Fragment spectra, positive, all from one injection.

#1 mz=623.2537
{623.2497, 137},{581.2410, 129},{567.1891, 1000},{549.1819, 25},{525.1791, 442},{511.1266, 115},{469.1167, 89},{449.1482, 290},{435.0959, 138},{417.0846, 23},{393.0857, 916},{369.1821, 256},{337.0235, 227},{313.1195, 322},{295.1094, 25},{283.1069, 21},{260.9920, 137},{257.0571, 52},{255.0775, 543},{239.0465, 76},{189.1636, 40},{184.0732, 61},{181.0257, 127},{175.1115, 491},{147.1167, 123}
Precursor loses C2H2O to 581.2410, C4H8 to 567.1891. Fragments with one fitting formula: 147.1167 C11H15+. No confident formula. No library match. Eluted at 1041 s.

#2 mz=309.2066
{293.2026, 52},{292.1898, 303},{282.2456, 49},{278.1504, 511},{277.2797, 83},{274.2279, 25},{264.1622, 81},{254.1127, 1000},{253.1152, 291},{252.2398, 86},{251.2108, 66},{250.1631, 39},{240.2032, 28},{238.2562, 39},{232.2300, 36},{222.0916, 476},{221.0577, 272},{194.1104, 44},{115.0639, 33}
Composition C18H29O4+; not identified further. This scan alone may not settle the call. Much of the strong signal is not assigned to this ion. Eluted at 673 s.

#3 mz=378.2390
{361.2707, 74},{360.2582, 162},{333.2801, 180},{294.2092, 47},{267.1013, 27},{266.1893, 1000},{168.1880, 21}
Tentative composition C20H32N3O4+. Eluted at 675 s.
Fragment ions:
- 266.1893 C19H24N+

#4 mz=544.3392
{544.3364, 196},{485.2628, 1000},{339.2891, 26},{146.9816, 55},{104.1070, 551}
Probably LPC 20:4, C28H50NO7P, as [M+H]+. Eluted at 1216 s.
Fragment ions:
- 544.3364 precursor
- 485.2628 C25H42O7P+
- 104.1070 C5H14NO+

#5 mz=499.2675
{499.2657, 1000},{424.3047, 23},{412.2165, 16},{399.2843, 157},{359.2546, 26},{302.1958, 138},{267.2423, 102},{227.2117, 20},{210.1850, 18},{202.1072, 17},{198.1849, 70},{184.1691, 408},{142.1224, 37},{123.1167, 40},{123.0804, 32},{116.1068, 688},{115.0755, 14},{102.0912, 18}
Tentative composition C27H40NaO7+. Another ion of the same compound would help confirm this. Eluted at 542 s.

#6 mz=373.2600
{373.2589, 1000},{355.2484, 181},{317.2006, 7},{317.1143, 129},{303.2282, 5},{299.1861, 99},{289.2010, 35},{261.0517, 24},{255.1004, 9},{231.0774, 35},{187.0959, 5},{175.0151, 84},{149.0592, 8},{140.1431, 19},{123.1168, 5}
Precursor loses H2O to 355.2484. Fragments with one fitting formula: 140.1431 C9H18N+. No confident formula. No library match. Eluted at 549 s.

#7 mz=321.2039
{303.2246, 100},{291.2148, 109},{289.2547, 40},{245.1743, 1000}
Formula candidates: C19H29O4+ (46% of fragment height). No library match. Eluted at 557 s.

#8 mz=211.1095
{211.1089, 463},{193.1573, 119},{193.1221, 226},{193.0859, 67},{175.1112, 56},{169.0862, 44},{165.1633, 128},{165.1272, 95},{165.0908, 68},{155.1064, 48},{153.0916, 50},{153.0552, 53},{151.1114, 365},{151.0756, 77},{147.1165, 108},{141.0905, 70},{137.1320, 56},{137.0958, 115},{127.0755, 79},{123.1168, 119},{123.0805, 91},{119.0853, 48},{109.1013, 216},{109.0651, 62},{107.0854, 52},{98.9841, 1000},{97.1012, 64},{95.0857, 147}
Ion C8H20O4P+, likely [M+H]+ of C8H19O4P; structure open. Eluted at 809 s.
Fragment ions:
- 211.1089 precursor
- 123.0805 C8H11O+
- 109.1013 C8H13+
- 109.0651 C7H9O+
- 107.0854 C8H11+
- 98.9841 H4O4P+
- 97.1012 C7H13+
- 95.0857 C7H11+
Candidates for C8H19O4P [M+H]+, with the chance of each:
- Di-n-butyl phosphate, CCCCOP(=O)(O)OCCCC (0.07)
- 2-Ethylhexyl dihydrogen phosphate, CCCCC(CC)COP(=O)(O)O (0.05)
- Octyl dihydrogen phosphate, CCCCCCCCOP(=O)(O)O (0.04)
- not listed (0.84)

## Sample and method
Source: Homo sapiens
Instrument: LTQ Orbitrap Velos
Method: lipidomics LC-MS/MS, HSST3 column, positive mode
Material: primary lung fibroblasts
Time: 48 h
Treatment: icMERS-CoV infection
Study: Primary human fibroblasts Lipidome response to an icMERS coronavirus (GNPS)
